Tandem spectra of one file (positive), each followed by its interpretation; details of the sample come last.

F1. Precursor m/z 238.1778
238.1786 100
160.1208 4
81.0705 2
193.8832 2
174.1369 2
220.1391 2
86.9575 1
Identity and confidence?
Composition C12H25NNaO2+; not identified further. Another ion of the same compound would help confirm this. RT 6.5 min.

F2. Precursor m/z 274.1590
131.0858 100 C10H11+
144.0809 56 C10H10N+
274.1595 41 C20H20N+ precursor
216.0502 10
188.0190 6
175.0155 5
176.0190 5
256.2059 4
215.0475 3
187.0158 3
What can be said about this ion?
C20H20N+; most likely C20H19N as [M+H]+. No structure assigned. This scan alone may not settle the call. (p = 0.70). RT 7.1 min.

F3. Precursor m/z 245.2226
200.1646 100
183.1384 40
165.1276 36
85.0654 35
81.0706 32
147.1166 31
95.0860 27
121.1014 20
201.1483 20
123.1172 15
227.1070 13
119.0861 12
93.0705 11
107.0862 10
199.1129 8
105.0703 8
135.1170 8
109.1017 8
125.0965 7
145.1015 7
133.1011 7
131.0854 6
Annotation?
Losses from the precursor: C2H7N to 200.1646. By mass alone: 123.1172 C9H15+, 109.1017 C8H13+, 95.0860 C7H11+, 85.0654 C5H9O+. Ranked ion formulas (unconfirmed): C13H29N2O2+, score 0.13. RT 6.3 min.

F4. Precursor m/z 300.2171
111.0444 100 C6H7O2+
282.2795 88
112.0760 83 C6H10NO+
237.1486 78 C14H21O3+
282.2226 54
265.1435 54
121.1015 51 C9H13+
219.1391 50 C14H19O2+
205.1229 50 C13H17O2+
125.0965 45 C8H13O+
89.0602 44
247.1325 44
95.0860 43 C7H11+
159.1168 37 C12H15+
130.0869 36 C6H12NO2+
264.1587 35
109.1014 34 C8H13+
98.0967 34 C6H12N+
95.0498 33 C6H7O+
123.0419 32
169.0861 32 C9H13O3+
138.1006 29
Annotation?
Best ion formula, uncertain: C16H30NO4+. (p = 0.63). RT 6.9 min.

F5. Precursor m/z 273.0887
215.0468 100 C9H12O4P+
187.0155 76 C7H8O4P+
175.0155 75 C6H8O4P+
117.0701 17 C9H9+
81.0705 15 C6H9+
99.0446 14 C5H7O2+
197.1172 13
98.9847 7 H4O4P+
99.0810 7 C6H11O+
115.0544 7 C9H7+
205.0257 7
109.1015 6 C8H13+
135.0807 6 C9H11O+
107.0496 5 C7H7O+
111.0445 5 C6H7O2+
255.1376 4
112.0476 3
95.0498 3
79.0550 3
What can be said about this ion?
Best ion formula, uncertain: C12H18O5P+. (p = 0.78). RT 6.9 min.

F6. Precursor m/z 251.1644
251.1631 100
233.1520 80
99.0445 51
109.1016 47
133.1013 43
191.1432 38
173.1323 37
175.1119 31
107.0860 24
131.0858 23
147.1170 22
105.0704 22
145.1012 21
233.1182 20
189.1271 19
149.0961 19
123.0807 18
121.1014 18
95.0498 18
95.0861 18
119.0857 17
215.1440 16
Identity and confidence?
Losses from the precursor: 2 H2O to 215.1440, C2H4O2 to 191.1432. By mass alone: 147.1170 C11H15+, 145.1012 C11H13+, 133.1013 C10H13+, 131.0858 C10H11+, 123.0807 C8H11O+, 121.1014 C9H13+, 119.0857 C9H11+, 109.1016 C8H13+, 107.0860 C8H11+, 105.0704 C8H9+, 99.0445 C5H7O2+, 95.0861 C7H11+, 95.0498 C6H7O+. RT 6.8 min.

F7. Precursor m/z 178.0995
178.0995 100 C8H17ClNO+ precursor
97.1017 70 C7H13+
83.0862 51 C6H11+
125.0964 31
86.0606 12 C4H8NO+
100.1126 11 C6H14N+
142.1228 11 C8H16NO+
107.0860 10
100.0763 8 C5H10NO+
91.0548 8
79.0549 5 C6H7+
81.0705 5 C6H9+
94.0658 4
119.0859 3
88.0762 3 C4H10NO+
160.0842 3
83.0498 2
Which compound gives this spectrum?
[M+H]+ of C8H16ClNO; best candidate, uncertain: 8-chlorooctanamide, NC(=O)CCCCCCCCl. (p = 0.64). RT 6.3 min.
Possible structures for C8H16ClNO [M+H]+ (probability): 64% 8-chlorooctanamide, NC(=O)CCCCCCCCl; 36% none of these

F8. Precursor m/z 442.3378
117.0913 100 C6H13O2+
175.1330 43 C9H19O3+
233.1748 16 C12H25O4+
115.0757 15 C6H11O2+
425.3111 10 C21H45O8+
99.0810 5 C6H11O+
101.0965 3
291.2170 3
Which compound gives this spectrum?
Likely PPG (7), CC(O)COC(C)COC(C)COC(C)COC(C)COC(C)COC(C)CO (C21H44O8, [M+NH4]+). (p = 0.76). RT 7.0 min.
Possible structures for C21H44O8 [M+NH4]+ (probability): 76% PPG (7), CC(O)COC(C)COC(C)COC(C)COC(C)COC(C)COC(C)CO; 4% CC(O)COCC(C)OCC(C)OCC(C)OCC(C)OCC(C)OCC(C)O; 20% none of these

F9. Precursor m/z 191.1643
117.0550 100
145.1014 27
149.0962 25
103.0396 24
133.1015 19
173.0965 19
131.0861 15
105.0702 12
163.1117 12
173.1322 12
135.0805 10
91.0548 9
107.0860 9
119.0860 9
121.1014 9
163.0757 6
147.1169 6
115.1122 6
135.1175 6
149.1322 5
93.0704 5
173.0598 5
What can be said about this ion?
Best ion formula, uncertain: C10H23O3+. The call may need more than this one scan. Much of the strong signal is not assigned to this ion. RT 6.7 min.

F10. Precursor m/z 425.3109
117.0914 100 C6H13O2+
175.1330 28 C9H19O3+
115.0758 19 C6H11O2+
90.9773 9
220.9350 8
99.0808 7 C6H11O+
233.1758 6 C12H25O4+
101.0967 5 C6H13O+
288.9218 4
283.1449 4
81.0705 4
Which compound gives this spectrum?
[M+H]+ of C21H44O8; best candidate, uncertain: PPG (7), CC(O)COC(C)COC(C)COC(C)COC(C)COC(C)COC(C)CO. (p = 0.68). RT 7.0 min.
Possible structures for C21H44O8 [M+H]+ (probability): 68% PPG (7), CC(O)COC(C)COC(C)COC(C)COC(C)COC(C)COC(C)CO; 7% CC(O)COCC(C)OCC(C)OCC(C)OCC(C)OCC(C)OCC(C)O; 6% OCCCOCCCOCCCOCCCOCCCOCCCOCCCO; 19% none of these

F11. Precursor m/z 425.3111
117.0913 100 C6H13O2+
175.1332 38 C9H19O3+
115.0757 13 C6H11O2+
90.9773 11
233.1750 10 C12H25O4+
220.9344 9
299.1238 5
99.0805 5 C6H11O+
101.0967 4 C6H13O+
288.9211 4
133.0867 4
276.7240 4
97.0656 3
What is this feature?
[M+H]+ of C21H44O8; best candidate, uncertain: PPG (7), CC(O)COC(C)COC(C)COC(C)COC(C)COC(C)COC(C)CO. (p = 0.68). RT 6.9 min.
Possible structures for C21H44O8 [M+H]+ (probability): 68% PPG (7), CC(O)COC(C)COC(C)COC(C)COC(C)COC(C)COC(C)CO; 7% CC(O)COCC(C)OCC(C)OCC(C)OCC(C)OCC(C)OCC(C)O; 6% OCCCOCCCOCCCOCCCOCCCOCCCOCCCO; 19% none of these

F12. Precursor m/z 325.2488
154.1227 100 C9H16NO+
171.1493 65 C9H19N2O+
273.1850 39
195.1355 31
255.1746 26
290.2116 23 C18H28NO2+
109.1015 18 C8H13+
272.2013 16 C18H26NO+
325.2498 15 C18H33N2O3+ precursor
237.1640 12
175.1115 12 C12H15O+
135.1170 12 C10H15+
147.1171 11 C11H15+
161.0965 11 C11H13O+
93.0704 11 C7H9+
133.1014 11 C10H13+
145.1012 11 C11H13+
95.0863 10 C7H11+
81.0707 10 C6H9+
291.1962 10
171.1175 10 C13H15+
121.1014 10 C9H13+
What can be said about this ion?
Best ion formula, uncertain: C18H33N2O3+. This scan alone may not settle the call. (p = 0.85). RT 6.7 min.

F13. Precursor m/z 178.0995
105.0339 100
178.0999 12 C8H17ClNO+ precursor
97.1017 9 C7H13+
83.0861 6 C6H11+
125.0963 4
95.0496 3
100.0761 3
Identity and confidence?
[M+H]+ of C8H16ClNO; best candidate, uncertain: 8-chlorooctanamide, NC(=O)CCCCCCCCl. (p = 0.57). RT 6.5 min.
Possible structures for C8H16ClNO [M+H]+ (probability): 57% 8-chlorooctanamide, NC(=O)CCCCCCCCl; 43% none of these

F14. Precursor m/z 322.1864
157.0497 100 C7H9O4+
130.0865 26
194.1151 21
203.0918 20 C9H15O5+
154.1228 10 C9H16NO+
93.0703 10 C7H9+
89.0602 10 C4H9O2+
145.1014 9 C11H13+
85.1018 9 C6H13+
81.0704 9 C6H9+
152.1074 7 C9H14NO+
98.0967 7
134.0964 6
99.0448 6 C5H7O2+
149.0967 6 C10H13O+
181.7998 5
130.0952 5
83.0497 5 C5H7O+
Which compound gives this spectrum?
Best ion formula, uncertain: C14H28NO7+. This scan alone may not settle the call. (p = 0.86). RT 6.7 min.

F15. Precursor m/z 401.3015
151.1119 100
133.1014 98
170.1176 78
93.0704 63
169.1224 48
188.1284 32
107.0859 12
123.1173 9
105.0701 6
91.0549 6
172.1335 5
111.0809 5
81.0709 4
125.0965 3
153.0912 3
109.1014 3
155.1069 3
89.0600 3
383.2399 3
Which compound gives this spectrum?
Ranked ion formulas (unconfirmed): C21H41N2O5+, score 0.74. Top candidate: [M+H]+ of C21H40N2O5. If C21H41N2O5+: peaks explained: 188.1284 C9H18NO3+, 172.1335 C9H18NO2+, 170.1176 C9H16NO2+, 169.1224 C10H17O2+, 151.1119 C10H15O+, 133.1014 C10H13+, 123.1173 C9H15+, 111.0809 C7H11O+, 107.0859 C8H11+, 105.0701 C8H9+, 93.0704 C7H9+, 91.0549 C7H7+. RT 6.6 min.

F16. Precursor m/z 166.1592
166.1591 100 C11H20N+ precursor
124.0871 13
107.0859 11 C8H11+
149.1328 9 C11H17+
93.0705 9 C7H9+
96.0813 8 C6H10N+
81.0705 7 C6H9+
125.0826 7
121.1011 6 C9H13+
120.0812 6
95.0859 6 C7H11+
138.0915 6
82.0657 6 C5H8N+
79.0548 6 C6H7+
138.0549 5
110.0968 5 C7H12N+
123.0810 4
148.0750 4
124.1126 4 C8H14N+
84.0814 3 C5H10N+
138.1279 3 C9H16N+
110.1039 3
What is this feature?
Composition C11H20N+; not identified further. Possibly formed in the source. (p = 0.98). RT 6.5 min.

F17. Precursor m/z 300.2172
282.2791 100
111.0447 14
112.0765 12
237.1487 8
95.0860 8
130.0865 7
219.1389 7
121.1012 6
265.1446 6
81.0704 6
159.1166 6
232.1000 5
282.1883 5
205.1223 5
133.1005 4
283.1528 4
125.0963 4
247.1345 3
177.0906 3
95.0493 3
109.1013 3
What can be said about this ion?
Composition C16H30NO4+; not identified further. This scan alone may not settle the call. RT 6.7 min.

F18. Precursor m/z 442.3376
117.0913 100 C6H13O2+
175.1330 42 C9H19O3+
115.0756 19 C6H11O2+
233.1749 14 C12H25O4+
425.3103 10
99.0808 6 C6H11O+
101.0966 5 C6H13O+
157.1227 4 C9H17O2+
251.1857 4
291.2169 3
What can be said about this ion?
Likely PPG (7), CC(O)COC(C)COC(C)COC(C)COC(C)COC(C)COC(C)CO (C21H44O8, [M+NH4]+). (p = 0.76). RT 7.2 min.
Possible structures for C21H44O8 [M+NH4]+ (probability): 76% PPG (7), CC(O)COC(C)COC(C)COC(C)COC(C)COC(C)COC(C)CO; 4% CC(O)COCC(C)OCC(C)OCC(C)OCC(C)OCC(C)OCC(C)O; 20% none of these

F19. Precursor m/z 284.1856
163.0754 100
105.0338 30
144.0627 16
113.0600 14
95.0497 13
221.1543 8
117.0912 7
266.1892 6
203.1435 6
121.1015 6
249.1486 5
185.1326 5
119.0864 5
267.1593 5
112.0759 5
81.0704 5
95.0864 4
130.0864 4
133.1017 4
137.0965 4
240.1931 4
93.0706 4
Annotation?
Best ion formula, uncertain: C15H26NO4+. Much of the strong signal is not assigned to this ion. RT 7.3 min.

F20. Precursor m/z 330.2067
330.2067 100 C20H28NO3+ precursor
135.0806 22 C9H11O+
102.0919 20 C5H12NO+
84.0814 9 C5H10N+
267.1382 6 C18H19O2+
90.9774 3
195.1382 3 C12H19O2+
167.1070 3 C10H15O2+
107.0860 2 C8H11+
241.1212 2
99.0448 2 C5H7O2+
169.0858 2 C9H13O3+
107.0495 2 C7H7O+
119.0859 2 C9H11+
109.1019 2 C8H13+
249.1500 1 C15H21O3+
125.0968 1 C8H13O+
177.1266 1
81.0703 1 C6H9+
117.1024 1
243.9100 1
153.0917 1 C9H13O2+
Annotation?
[M+H]+ of C20H27NO3; a weak lead is CN(C)CC(O)COc1ccc(C(C)(C)c2ccc(O)cc2)cc1 or something close to it. (p = 0.51). RT 6.3 min.
Possible structures for C20H27NO3 [M+H]+ (probability): 35% CN(C)CC(O)COc1ccc(C(C)(C)c2ccc(O)cc2)cc1; 7% CCNCC(O)COc1ccc(C(C)(C)c2ccc(O)cc2)cc1 (in silico); 58% none of these

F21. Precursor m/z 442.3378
117.0914 100 C6H13O2+
175.1330 45 C9H19O3+
233.1749 13 C12H25O4+
425.3116 11 C21H45O8+
115.0758 9 C6H11O2+
251.1852 4
99.0813 4
101.0966 3
What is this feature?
Likely PPG (7), CC(O)COC(C)COC(C)COC(C)COC(C)COC(C)COC(C)CO (C21H44O8, [M+NH4]+). Class: Organooxygen compounds. (p = 0.76). RT 6.8 min.
Possible structures for C21H44O8 [M+NH4]+ (probability): 76% PPG (7), CC(O)COC(C)COC(C)COC(C)COC(C)COC(C)COC(C)CO; 4% CC(O)COCC(C)OCC(C)OCC(C)OCC(C)OCC(C)OCC(C)O; 20% none of these

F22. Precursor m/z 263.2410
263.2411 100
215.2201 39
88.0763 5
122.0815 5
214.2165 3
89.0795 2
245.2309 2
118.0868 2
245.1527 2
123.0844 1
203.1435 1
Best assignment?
Composition C14H32NO3+; not identified further. What was isolated is the M+1 isotope of that ion. RT 7.2 min.

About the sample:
MS platform: Q Exactive
Run type: blank
Title: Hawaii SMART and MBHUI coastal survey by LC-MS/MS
Tags: DOM, Hawaii, Non-targeted LC-MS/MS
